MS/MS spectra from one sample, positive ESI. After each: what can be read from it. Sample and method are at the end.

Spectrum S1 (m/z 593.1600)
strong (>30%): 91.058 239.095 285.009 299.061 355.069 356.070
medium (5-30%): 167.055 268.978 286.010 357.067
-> Likely siloxane background ion. (p = 0.95). Eluted at 49 s.

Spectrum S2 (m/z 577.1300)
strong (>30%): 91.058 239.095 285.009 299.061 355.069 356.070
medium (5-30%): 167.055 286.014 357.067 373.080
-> Likely siloxane background ion. (p = 0.95). Eluted at 49 s.

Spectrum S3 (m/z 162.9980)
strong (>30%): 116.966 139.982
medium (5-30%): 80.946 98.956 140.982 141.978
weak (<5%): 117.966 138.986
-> Likely inorganic or metal-containing ion. (p = 0.80). Eluted at 50 s.

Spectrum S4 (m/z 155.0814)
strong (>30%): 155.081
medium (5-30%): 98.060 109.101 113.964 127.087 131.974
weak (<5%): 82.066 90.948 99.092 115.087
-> Likely Cyclo-prolylglycine, O=C1NCC(=O)N2CCCC12 or a close isomer (C7H10N2O2, [M+H]+). (p = 0.77). Eluted at 50 s.
Fragment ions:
  82.066 = C5H8N+ (C2H3NO2 lost)
  98.060 = C5H8NO+ (C2H3NO lost)
  99.092 = C5H11N2+ (C2O2 lost)
  127.087 = C6H11N2O+ (CO lost)
  155.081 = precursor
Ranked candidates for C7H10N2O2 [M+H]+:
  Cyclo-prolylglycine, O=C1NCC(=O)N2CCCC12: 24%
  3-prop-2-enylpiperazine-2,5-dione, C=CCC1NC(=O)CNC1=O: 5%
  6,7,8,8a-tetrahydro-4H-pyrrolo[1,2-a]pyrazine-1,3-dione, O=C1CN2CCCC2C(=O)N1: 4%
  something else: 67%

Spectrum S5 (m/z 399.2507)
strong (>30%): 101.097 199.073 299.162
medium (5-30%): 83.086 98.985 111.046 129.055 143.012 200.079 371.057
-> Fragments with one fitting formula: 129.055 C6H9O3+, 101.097 C6H13O+, 83.086 C6H11+. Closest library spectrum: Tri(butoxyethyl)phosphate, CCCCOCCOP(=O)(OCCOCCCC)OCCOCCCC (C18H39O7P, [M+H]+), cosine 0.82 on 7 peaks; too weak to name it. Eluted at 50 s.

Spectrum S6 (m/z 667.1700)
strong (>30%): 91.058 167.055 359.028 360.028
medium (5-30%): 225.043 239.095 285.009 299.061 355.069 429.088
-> Likely siloxane background ion. (p = 0.95). Eluted at 51 s.

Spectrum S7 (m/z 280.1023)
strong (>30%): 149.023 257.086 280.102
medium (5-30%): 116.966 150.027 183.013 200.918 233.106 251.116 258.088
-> Unknown. Eluted at 51 s.

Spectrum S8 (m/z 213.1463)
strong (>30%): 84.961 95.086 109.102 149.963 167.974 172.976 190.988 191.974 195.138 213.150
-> Best ion formula, uncertain: C12H21O3+. Much of the strong signal is not assigned to this ion. Eluted at 51 s.

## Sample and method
MS platform: Q Exactive
Run type: blank
Dataset: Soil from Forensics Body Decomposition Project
Tags: Corpse, Swab, Decomposition
